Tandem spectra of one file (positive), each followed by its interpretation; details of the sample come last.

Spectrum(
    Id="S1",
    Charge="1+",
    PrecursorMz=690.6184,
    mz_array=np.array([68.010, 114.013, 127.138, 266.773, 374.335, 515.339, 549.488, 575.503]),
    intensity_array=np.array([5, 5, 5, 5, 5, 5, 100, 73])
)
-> Reads as inorganic or metal-containing ion. This scan alone may not settle the call. Estimated probability 0.78. It comes off at 14.9 min.

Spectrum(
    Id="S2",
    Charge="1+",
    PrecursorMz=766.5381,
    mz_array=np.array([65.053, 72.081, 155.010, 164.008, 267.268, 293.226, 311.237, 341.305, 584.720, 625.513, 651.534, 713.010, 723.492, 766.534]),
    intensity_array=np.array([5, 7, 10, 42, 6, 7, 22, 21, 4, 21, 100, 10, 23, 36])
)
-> Tentative composition C43H77NO8P+. It comes off at 14.9 min.

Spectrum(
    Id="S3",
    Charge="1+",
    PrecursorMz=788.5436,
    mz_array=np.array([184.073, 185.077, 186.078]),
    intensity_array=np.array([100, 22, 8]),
    label=["C5H15NO4P+", "", ""]
)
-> Likely the lipid PS 36:2 (C42H78NO10P, [M+H]+). Estimated probability 0.84. It comes off at 14.9 min.

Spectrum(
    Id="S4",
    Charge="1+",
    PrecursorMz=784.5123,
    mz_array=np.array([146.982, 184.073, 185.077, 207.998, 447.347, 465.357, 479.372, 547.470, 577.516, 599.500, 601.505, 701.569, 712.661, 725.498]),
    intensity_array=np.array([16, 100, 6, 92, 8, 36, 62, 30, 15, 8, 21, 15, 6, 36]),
    label=["", "C5H15NO4P+", "", "", "C28H47O4+", "C28H49O5+", "C29H51O5+", "", "", "", "C35H69O7+", "", "", "C40H72NO8P+•"]
)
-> A weak lead: PS 36:4, C42H74NO10P, [M+H]+. Estimated probability 0.62. It comes off at 14.9 min.

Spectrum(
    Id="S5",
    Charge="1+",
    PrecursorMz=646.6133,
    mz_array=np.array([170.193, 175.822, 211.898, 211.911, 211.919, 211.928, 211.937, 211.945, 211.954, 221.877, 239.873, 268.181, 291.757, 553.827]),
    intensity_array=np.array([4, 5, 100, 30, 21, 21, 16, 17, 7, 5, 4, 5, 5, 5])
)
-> Reads as inorganic or metal-containing ion. This scan alone may not settle the call. Estimated probability 0.78. It comes off at 15.0 min.

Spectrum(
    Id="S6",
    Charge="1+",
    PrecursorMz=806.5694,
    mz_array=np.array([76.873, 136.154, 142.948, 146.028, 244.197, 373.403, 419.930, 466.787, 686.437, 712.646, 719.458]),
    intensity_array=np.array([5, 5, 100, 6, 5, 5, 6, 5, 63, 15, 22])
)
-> Tentative composition C46H81NO8P+. Much of the strong signal is not assigned to this ion. It comes off at 15.0 min.

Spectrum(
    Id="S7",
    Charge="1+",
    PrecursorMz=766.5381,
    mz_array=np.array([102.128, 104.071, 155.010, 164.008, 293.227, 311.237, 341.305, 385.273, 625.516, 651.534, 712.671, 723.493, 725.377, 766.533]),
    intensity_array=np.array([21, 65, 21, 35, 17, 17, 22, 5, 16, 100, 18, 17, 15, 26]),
    label=["C6H16N+", "C4H10NO2+", "C3H8O5P+", "", "C22H29+", "C22H31O+", "C21H41O3+", "C18H42O6P+", "", "C39H74NO4P+•", "", "", "", "C43H77NO8P+ precursor"]
)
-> Tentative composition C43H77NO8P+. Estimated probability 0.79. It comes off at 15.0 min.

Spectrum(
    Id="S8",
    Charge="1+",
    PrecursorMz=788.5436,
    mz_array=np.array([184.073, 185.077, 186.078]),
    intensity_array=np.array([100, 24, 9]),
    label=["C5H15NO4P+", "", ""]
)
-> Likely the lipid PS 36:2 (C42H78NO10P, [M+H]+). Estimated probability 0.84. It comes off at 15.0 min.

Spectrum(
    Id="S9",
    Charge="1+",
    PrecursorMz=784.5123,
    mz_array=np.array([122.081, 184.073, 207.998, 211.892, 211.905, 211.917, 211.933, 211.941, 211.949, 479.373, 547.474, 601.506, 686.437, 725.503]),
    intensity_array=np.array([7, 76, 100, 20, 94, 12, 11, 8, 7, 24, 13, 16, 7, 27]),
    label=["C4H12NO3+", "C5H15NO4P+", "", "", "", "", "", "", "", "C29H51O5+", "C35H63O4+", "C38H67NO4+•", "", ""]
)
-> A weak lead: PS 36:4, C42H74NO10P, [M+H]+. Estimated probability 0.59. It comes off at 15.0 min.

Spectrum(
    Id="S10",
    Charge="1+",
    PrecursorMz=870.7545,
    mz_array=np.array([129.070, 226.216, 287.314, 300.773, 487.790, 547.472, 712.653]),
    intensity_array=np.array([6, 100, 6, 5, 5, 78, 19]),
    label=["C10H9+", "C14H28NO+", "", "", "", "C35H63O4+", ""]
)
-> Tentative composition C55H100NO6+. Likely class: Glycerolipids. Estimated probability 0.90. It comes off at 15.0 min.

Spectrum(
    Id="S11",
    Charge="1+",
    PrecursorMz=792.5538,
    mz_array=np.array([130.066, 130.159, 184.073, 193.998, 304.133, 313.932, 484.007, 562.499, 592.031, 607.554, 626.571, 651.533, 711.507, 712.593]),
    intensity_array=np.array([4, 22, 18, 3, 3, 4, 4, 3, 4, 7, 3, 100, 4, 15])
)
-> Ion formula C45H79NO8P+; adduct and structure open. It comes off at 15.0 min.

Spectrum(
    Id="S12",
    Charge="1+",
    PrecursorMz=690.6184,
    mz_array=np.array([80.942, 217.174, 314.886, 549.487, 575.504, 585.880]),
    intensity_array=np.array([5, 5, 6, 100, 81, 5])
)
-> Reads as inorganic or metal-containing ion. This scan alone may not settle the call. Estimated probability 0.78. It comes off at 15.0 min.

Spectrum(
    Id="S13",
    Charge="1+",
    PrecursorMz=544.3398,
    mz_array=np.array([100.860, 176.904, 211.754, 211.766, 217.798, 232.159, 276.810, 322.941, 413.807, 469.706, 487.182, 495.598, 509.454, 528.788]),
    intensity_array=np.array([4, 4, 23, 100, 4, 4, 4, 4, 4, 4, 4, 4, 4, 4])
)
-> Tentative composition C28H51NO7P+. This scan alone may not settle the call. Much of the strong signal is not assigned to this ion. It comes off at 15.0 min.

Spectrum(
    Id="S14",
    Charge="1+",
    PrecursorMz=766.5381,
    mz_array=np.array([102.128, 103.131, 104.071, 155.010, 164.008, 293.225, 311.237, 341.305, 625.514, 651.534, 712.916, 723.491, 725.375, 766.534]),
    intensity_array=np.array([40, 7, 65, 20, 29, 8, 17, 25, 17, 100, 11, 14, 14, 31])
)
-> Tentative composition C43H77NO8P+. It comes off at 15.0 min.

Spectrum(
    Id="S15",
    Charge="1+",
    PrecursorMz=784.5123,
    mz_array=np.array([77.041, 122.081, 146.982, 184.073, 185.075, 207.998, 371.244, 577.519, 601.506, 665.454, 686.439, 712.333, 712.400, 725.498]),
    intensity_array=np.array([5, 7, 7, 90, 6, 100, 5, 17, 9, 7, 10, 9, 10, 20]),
    label=["", "C4H12NO3+", "", "C5H15NO4P+", "", "", "C20H35O6+", "C37H69O4+", "C35H69O7+", "C38H66O7P+", "C36H65NO9P+ (C6H10O lost)", "", "", "C40H72NO8P+•"]
)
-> Likely the lipid PS 36:4 (C42H74NO10P, [M+H]+). Estimated probability 0.77. It comes off at 15.1 min.

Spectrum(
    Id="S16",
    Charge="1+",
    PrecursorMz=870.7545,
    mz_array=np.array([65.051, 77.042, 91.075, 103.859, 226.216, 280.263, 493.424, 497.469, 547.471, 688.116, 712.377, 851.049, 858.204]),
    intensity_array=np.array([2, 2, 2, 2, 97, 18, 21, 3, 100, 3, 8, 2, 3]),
    label=["", "", "", "", "C14H28NO+", "C18H34NO+", "C31H57O4+", "", "C35H63O4+", "", "", "", ""]
)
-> Tentative composition C55H100NO6+. Likely class: Glycerolipids. Estimated probability 0.89. It comes off at 15.1 min.

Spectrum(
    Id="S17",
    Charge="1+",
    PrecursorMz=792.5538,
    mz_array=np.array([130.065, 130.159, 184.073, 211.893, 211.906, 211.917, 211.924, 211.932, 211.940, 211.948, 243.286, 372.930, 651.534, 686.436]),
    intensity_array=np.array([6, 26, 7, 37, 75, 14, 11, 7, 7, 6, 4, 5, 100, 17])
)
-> Tentative composition C45H79NO8P+. Much of the strong signal is not assigned to this ion. It comes off at 15.1 min.

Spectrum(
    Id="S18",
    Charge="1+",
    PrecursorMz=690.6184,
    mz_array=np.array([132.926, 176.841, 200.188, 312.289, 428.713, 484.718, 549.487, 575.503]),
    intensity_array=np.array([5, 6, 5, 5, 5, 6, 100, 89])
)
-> Reads as inorganic or metal-containing ion. This scan alone may not settle the call. Estimated probability 0.78. It comes off at 15.1 min.

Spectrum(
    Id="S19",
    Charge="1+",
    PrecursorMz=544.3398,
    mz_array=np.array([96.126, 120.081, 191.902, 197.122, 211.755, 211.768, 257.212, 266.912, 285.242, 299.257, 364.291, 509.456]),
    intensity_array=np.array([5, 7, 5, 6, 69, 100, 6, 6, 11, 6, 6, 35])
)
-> Tentative composition C28H51NO7P+. This scan alone may not settle the call. Much of the strong signal is not assigned to this ion. It comes off at 15.1 min.

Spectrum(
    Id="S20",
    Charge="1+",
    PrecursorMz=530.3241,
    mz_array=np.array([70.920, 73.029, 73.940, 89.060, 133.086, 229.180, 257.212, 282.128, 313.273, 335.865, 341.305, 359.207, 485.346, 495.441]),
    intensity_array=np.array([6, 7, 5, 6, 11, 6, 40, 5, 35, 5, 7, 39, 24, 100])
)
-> Low-mass fragments fit 133.086 C6H13O3+, 89.060 C4H9O2+, 73.029 C3H5O2+. No confident formula. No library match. It comes off at 15.1 min.

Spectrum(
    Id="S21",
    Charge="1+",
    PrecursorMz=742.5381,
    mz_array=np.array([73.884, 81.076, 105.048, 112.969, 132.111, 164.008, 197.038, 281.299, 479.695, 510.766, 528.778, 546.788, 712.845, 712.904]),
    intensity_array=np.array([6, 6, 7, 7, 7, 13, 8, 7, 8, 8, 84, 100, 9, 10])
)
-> Tentative composition C41H77NO8P+. This spectrum alone may not be enough to confirm it. Much of the strong signal is not assigned to this ion. It comes off at 15.1 min.

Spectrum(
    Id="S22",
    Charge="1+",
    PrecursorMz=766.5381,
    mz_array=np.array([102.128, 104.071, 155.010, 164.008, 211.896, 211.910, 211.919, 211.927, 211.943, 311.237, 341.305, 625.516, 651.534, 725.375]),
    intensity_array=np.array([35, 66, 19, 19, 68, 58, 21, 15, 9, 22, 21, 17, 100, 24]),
    label=["", "", "C3H8O5P+", "", "", "", "", "", "", "C22H31O+", "C21H41O3+", "", "C39H74NO4P+•", ""]
)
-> Tentative composition C43H77NO8P+. Likely class: Glycerophospholipids. Estimated probability 0.81. It comes off at 15.1 min.

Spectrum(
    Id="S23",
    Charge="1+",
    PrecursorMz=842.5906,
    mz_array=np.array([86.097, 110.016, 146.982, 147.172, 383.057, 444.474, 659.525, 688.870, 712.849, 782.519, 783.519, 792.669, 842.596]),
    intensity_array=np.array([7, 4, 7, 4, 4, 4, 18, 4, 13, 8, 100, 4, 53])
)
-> Mass differences fit C3H9N to 783.519. Low-mass fragments fit 86.097 C5H12N+. No confident formula. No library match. It comes off at 15.1 min.

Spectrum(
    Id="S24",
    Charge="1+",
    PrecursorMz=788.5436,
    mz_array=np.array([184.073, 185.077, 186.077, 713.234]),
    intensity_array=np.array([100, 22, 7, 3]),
    label=["C5H15NO4P+", "", "", ""]
)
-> Likely the lipid PS 36:2 (C42H78NO10P, [M+H]+). Estimated probability 0.84. It comes off at 15.1 min.

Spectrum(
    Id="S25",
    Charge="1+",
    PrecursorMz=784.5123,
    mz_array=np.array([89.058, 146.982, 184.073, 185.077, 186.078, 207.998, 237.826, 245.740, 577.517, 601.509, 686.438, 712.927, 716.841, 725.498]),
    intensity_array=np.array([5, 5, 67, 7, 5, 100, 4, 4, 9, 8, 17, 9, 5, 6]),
    label=["", "", "C5H15NO4P+", "", "", "", "", "", "", "", "C36H65NO9P+ (C6H10O lost)", "", "", ""]
)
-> Likely the lipid PS 36:4 (C42H74NO10P, [M+H]+). Estimated probability 0.78. It comes off at 15.1 min.

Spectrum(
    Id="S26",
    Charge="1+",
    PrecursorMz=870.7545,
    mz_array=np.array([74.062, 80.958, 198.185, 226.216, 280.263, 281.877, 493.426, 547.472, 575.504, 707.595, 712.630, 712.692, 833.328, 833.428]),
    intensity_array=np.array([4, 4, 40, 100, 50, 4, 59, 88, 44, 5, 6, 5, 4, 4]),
    label=["", "", "C12H24NO+", "C14H28NO+", "C18H34NO+", "", "C31H57O4+", "C35H63O4+", "C37H67O4+", "", "", "", "", ""]
)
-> Tentative composition C55H100NO6+. Likely class: Glycerolipids. Estimated probability 0.89. It comes off at 15.1 min.

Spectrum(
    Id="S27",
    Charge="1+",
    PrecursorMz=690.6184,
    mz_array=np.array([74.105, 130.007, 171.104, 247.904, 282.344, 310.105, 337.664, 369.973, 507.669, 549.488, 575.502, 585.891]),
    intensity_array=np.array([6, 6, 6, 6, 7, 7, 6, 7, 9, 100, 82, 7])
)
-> Reads as inorganic or metal-containing ion. This scan alone may not settle the call. Estimated probability 0.78. It comes off at 15.1 min.

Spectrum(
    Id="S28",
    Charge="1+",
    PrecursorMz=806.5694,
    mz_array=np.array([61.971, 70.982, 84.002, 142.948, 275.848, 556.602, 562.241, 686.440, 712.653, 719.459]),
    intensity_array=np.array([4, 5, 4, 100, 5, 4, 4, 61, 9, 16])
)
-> Tentative composition C46H81NO8P+. Much of the strong signal is not assigned to this ion. It comes off at 15.2 min.

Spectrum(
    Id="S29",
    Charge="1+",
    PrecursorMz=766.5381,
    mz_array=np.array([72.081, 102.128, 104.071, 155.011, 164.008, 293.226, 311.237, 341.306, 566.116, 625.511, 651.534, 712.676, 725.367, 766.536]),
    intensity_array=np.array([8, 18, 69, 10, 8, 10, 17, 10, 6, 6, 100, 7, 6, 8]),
    label=["C4H10N+", "C6H16N+", "C4H10NO2+", "C3H8O5P+", "", "C22H29+", "C22H31O+", "C21H41O3+", "", "", "", "", "", "C43H77NO8P+ precursor"]
)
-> Tentative composition C43H77NO8P+. Estimated probability 0.79. It comes off at 15.2 min.

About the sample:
Species: Saccharomyces cerevisiae
MS platform: Q Exactive
Study design: Targeted lipidomics validation of LipidCreator transition lists in a yeast lipid matrix. Target lipids were spiked into Saccharomyces cerevisiae extract alongside decoy lipids to assess true and false identifications. No experimental group comparison is designed.
Material: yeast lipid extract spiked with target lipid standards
Method: LC-MS PRM, Q Exactive HF, C18 reverse phase
Title: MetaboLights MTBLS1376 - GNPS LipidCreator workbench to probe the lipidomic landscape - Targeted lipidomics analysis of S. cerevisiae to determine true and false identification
Keywords: GNPS Metabolomics MetaboLights
